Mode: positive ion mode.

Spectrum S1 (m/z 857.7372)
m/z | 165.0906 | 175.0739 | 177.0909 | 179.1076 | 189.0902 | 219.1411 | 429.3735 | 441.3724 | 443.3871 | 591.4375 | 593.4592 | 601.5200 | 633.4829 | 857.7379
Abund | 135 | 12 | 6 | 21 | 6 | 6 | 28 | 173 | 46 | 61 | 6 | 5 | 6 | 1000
Best ion formula, uncertain: C58H97O4+. A better scan would help confirm this. It comes off at 10.7 min.

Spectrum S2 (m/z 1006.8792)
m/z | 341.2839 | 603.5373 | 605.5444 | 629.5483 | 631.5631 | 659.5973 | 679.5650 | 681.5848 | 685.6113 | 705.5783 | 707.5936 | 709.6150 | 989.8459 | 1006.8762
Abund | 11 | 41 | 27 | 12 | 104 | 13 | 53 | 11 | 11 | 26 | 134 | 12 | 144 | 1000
Ion formula C65H116NO6+; adduct and structure open. Likely class: Glycerolipids. It comes off at 10.8 min.

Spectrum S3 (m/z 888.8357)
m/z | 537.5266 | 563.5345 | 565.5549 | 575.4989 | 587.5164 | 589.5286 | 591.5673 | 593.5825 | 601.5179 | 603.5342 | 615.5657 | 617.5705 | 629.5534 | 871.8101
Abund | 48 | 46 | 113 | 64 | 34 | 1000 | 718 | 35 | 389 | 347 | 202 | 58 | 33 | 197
Precursor loses NH3 to 871.8101. Ion formula C57H110NO5+; adduct and structure open. A better scan would help confirm this. It comes off at 11.0 min.

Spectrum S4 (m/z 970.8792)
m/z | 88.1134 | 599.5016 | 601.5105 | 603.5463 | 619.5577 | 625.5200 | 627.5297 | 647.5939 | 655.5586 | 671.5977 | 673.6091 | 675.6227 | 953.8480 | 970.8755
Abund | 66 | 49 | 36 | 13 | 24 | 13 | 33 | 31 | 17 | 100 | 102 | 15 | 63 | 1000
Ion formula C62H116NO6+; adduct and structure open. Likely class: Glycerolipids. It comes off at 11.0 min.

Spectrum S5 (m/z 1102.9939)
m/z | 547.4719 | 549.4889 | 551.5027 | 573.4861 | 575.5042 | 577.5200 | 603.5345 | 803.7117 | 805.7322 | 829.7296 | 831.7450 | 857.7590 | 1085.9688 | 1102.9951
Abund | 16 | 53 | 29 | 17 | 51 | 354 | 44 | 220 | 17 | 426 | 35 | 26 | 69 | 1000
Precursor loses NH3 to 1085.9688. Best ion formula, uncertain: C69H132NO8+. It comes off at 11.1 min.

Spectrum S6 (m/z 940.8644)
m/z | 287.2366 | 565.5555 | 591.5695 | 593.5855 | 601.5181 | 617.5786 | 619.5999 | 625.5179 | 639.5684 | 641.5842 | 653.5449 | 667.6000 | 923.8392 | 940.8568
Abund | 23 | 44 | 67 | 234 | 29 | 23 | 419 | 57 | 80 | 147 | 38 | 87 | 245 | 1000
Precursor loses NH3 to 923.8392. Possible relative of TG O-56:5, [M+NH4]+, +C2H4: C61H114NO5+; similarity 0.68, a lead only. It comes off at 11.1 min.

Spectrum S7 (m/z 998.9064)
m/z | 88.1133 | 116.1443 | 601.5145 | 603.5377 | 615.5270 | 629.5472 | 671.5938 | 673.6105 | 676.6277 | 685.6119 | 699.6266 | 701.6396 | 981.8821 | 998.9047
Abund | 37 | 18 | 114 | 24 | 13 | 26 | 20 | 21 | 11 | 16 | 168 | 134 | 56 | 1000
Precursor loses NH3 to 981.8821. Best ion formula, uncertain: C62H121NNaO6+. Another ion of the same compound would help confirm this. It comes off at 11.1 min.

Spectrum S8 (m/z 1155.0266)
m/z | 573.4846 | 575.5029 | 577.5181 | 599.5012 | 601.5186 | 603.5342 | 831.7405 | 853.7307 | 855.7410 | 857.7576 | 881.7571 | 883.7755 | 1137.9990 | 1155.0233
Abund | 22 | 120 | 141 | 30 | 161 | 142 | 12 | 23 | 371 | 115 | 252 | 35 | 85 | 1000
Precursor loses NH3 to 1137.9990. Tentatively CCCCCC=CCC=CCCCCCCCC(=O)OCC(COC(=O)CCCCCCCC=CCC=CCCCCC)OC(=O)CCCCCC(CCCCCCCCCCC)OC(=O)CCCCCCCCCCCCCCC or a related isomer (C73H132O8, [M+NH4]+). Likely class: Glycerolipids. It comes off at 11.1 min.
Chance of each structure for C73H132O8 [M+NH4]+: 0.22 CCCCCC=CCC=CCCCCCCCC(=O)OCC(COC(=O)CCCCCCCC=CCC=CCCCCC)OC(=O)CCCCCCCC(CCCCCCCCC)OC(=O)CCCCCCCCCCCCCCC | 0.18 CCCCCC=CCC=CCCCCCCCC(=O)OCC(COC(=O)CCCCCCCC=CCC=CCCCCC)OC(=O)CCCCCC(CCCCCCCCCCC)OC(=O)CCCCCCCCCCCCCCC | 0.13 CCCCCC=CCC=CCCCCCCCC(=O)OCC(COC(=O)CCCCCCCC=CCC=CCCCCC)OC(=O)CCCC(CCCCCCCCCCCCC)OC(=O)CCCCCCCCCCCCCCC | 0.47 not listed

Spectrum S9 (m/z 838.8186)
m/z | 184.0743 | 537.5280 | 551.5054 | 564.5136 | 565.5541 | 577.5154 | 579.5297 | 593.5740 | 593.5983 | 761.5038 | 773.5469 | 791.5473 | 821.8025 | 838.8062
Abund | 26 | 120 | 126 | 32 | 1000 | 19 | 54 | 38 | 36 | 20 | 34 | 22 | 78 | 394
Best ion formula, uncertain: C53H108NO5+. It comes off at 11.2 min.

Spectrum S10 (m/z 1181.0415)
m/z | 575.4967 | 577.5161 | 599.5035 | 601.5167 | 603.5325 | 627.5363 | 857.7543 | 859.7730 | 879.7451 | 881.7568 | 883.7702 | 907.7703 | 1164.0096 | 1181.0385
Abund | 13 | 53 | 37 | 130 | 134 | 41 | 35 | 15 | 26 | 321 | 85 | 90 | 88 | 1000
Best ion formula, uncertain: C75H138NO8+. Likely class: Glycerolipids. It comes off at 11.2 min.

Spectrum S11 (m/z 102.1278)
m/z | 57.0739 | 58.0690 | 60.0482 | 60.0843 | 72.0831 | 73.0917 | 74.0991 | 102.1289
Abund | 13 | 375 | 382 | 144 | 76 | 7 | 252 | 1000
Best ion formula, uncertain: C6H16N+. Some main peaks are unassigned, so the spectrum may be mixed. It comes off at 11.2 min.

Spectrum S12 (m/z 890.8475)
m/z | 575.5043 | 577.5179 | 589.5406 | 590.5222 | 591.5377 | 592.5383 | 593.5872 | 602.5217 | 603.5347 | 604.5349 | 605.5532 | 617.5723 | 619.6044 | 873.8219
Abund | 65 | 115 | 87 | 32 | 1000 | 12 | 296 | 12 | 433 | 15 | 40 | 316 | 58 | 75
Ion formula C57H112NO5+; adduct and structure open. Likely class: Glycerolipids. A better scan would help confirm this. It comes off at 11.2 min.

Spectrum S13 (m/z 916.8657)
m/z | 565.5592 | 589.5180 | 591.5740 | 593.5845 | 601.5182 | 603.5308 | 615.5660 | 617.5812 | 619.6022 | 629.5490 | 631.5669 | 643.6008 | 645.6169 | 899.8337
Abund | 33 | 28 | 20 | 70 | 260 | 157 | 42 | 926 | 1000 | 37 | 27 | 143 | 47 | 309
Best ion formula, uncertain: C59H114NO5+. It comes off at 11.2 min.

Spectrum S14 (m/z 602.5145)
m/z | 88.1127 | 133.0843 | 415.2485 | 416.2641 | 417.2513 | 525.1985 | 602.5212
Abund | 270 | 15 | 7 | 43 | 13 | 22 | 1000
Small ions: 88.1127 C5H14N+. Formula candidates: C38H68NO4+ (score 0.41, explains 44%). It comes off at 11.3 min.

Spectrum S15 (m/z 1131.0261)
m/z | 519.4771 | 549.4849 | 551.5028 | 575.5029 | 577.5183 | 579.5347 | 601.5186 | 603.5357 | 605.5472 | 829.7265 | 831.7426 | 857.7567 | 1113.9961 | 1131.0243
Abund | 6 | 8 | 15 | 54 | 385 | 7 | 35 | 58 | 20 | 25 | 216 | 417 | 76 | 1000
Precursor loses NH3 to 1113.9961. Peaks explained: 1113.9961 C71H133O8+, 857.7567 C55H101O6+, 831.7426 C53H99O6+. C71H136NO8+; most likely C71H132O8 as [M+NH4]+. No structure assigned. Likely class: Glycerolipids. It comes off at 11.3 min.

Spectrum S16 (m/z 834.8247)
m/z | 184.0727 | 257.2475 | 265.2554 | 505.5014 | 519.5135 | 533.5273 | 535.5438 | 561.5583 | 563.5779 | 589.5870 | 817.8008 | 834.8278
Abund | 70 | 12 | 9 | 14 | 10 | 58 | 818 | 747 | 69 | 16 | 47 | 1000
Best ion formula, uncertain: C54H108NO4+. Likely class: Fatty Acyls. It comes off at 11.3 min.

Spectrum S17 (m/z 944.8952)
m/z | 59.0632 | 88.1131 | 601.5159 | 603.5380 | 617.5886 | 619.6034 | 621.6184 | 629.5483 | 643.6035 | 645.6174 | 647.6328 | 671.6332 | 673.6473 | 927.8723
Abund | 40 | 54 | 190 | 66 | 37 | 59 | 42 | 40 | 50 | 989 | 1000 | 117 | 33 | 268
Precursor loses NH3 to 927.8723. Assigned ions: 927.8723 C61H115O5+, 671.6332 C45H83O3+, 647.6328 C43H83O3+, 645.6174 C43H81O3+. Best ion formula, uncertain: C61H118NO5+. It comes off at 11.4 min.

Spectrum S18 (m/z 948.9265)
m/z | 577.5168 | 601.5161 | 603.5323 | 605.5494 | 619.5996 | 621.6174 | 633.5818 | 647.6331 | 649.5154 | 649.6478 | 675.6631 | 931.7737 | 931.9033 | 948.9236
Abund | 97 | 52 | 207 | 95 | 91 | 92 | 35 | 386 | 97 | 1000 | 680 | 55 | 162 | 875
Precursor loses NH3 to 931.9033. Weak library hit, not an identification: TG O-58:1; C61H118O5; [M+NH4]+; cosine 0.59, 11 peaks. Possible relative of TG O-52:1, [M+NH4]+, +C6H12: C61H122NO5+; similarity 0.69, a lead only. It comes off at 12.0 min.

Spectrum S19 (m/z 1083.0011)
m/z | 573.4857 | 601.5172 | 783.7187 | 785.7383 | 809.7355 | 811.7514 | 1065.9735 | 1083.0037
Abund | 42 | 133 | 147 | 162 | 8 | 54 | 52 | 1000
Precursor loses NH3 to 1065.9735. Best ion formula, uncertain: C70H132NO6+. It comes off at 12.1 min.

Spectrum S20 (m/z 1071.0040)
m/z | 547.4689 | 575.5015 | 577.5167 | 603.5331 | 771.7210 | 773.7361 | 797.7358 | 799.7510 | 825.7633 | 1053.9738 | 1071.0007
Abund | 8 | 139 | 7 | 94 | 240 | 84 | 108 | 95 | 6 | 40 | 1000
Best ion formula, uncertain: C69H132NO6+. It comes off at 12.1 min.

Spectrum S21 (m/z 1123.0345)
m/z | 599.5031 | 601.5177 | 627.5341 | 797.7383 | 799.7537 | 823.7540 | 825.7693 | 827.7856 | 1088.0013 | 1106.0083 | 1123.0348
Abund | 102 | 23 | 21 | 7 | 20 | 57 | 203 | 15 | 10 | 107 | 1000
Precursor loses NH3 to 1106.0083. Best ion formula, uncertain: C73H136NO6+. It comes off at 12.2 min.

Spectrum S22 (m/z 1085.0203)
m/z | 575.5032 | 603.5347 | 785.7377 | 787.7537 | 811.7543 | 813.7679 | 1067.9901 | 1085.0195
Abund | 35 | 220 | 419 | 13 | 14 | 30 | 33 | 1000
Best ion formula, uncertain: C70H134NO6+. It comes off at 12.3 min.

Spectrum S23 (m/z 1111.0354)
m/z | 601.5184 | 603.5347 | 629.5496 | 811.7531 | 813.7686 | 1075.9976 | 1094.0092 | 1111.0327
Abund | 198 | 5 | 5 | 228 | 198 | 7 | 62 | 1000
Precursor loses NH3 to 1094.0092. Best ion formula, uncertain: C72H136NO6+. It comes off at 12.3 min.

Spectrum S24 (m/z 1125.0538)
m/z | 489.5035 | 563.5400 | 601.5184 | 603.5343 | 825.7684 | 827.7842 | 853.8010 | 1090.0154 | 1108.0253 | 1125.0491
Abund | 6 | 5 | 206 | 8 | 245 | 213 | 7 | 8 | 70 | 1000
Precursor loses NH3 to 1108.0253. Best ion formula, uncertain: C73H138NO6+. It comes off at 12.6 min.

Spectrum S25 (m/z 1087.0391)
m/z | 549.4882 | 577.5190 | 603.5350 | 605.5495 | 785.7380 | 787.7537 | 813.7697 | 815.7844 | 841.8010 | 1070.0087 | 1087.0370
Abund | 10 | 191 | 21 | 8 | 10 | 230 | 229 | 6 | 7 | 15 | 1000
C70H136NO6+; most likely C70H132O6 as [M+NH4]+. No structure assigned. Likely class: Glycerolipids. It comes off at 12.7 min.

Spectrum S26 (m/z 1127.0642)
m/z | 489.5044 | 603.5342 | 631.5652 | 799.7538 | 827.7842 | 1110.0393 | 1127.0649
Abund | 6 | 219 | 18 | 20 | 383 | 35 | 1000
Fragment formulas: 1110.0393 C73H137O6+, 827.7842 C55H103O4+, 799.7538 C53H99O4+. Best ion formula, uncertain: C73H140NO6+. It comes off at 12.8 min.

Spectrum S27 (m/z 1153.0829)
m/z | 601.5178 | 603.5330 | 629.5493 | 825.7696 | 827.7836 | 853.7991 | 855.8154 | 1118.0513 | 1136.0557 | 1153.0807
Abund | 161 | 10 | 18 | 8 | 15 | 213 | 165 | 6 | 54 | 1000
Precursor loses NH3 to 1136.0557. Main product ions: 855.8154 C57H107O4+, 853.7991 C57H105O4+. Best ion formula, uncertain: C75H142NO6+. It comes off at 13.0 min.

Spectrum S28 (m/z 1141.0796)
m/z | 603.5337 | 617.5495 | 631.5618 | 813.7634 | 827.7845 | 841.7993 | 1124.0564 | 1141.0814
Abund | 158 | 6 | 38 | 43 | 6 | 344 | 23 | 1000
Best ion formula, uncertain: C74H142NO6+. It comes off at 13.1 min.

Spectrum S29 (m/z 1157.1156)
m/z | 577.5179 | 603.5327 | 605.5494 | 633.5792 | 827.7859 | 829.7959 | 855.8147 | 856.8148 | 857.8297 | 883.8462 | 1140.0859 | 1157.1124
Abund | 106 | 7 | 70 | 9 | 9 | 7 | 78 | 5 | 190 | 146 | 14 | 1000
Fragment formulas: 883.8462 C59H111O4+, 857.8297 C57H109O4+, 855.8147 C57H107O4+. Best ion formula, uncertain: C75H146NO6+. It comes off at 13.9 min.

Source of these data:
Method: positive mode
Run type: pooled QC
Title: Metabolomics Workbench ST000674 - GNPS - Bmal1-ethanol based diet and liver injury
